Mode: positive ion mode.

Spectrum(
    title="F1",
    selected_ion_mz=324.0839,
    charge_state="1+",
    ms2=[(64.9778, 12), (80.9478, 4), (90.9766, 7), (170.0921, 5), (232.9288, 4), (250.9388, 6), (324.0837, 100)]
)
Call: Ion formula probably C16H15NNaO5+. This ion alone may not settle the call. RT = 4.1 min

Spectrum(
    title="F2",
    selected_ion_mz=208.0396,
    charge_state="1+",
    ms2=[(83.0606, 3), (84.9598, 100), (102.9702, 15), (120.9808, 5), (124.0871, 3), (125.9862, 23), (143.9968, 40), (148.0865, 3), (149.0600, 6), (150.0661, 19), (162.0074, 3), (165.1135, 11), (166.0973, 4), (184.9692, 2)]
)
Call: Reads as inorganic or metal-containing ion. RT = 4.1 min

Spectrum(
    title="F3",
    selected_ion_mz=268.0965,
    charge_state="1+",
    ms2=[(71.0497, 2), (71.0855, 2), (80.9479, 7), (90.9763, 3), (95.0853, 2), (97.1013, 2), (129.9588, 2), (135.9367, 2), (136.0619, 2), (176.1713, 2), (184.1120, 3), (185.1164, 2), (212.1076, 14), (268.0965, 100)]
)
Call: [M+H-H2O]+ of C16H15NO4; best candidate, uncertain: Coumarin 343, O=C(O)c1cc2cc3c4c(c2oc1=O)CCCN4CCC3. RT = 4.2 min

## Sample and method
Instrument: Q Exactive
Preparation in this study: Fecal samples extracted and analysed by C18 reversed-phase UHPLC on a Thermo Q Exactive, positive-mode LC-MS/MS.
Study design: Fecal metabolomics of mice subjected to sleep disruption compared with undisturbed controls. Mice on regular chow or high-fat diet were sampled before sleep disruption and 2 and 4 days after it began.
Material: standard mix
Run type: standard
Project: ONR MouseStudy
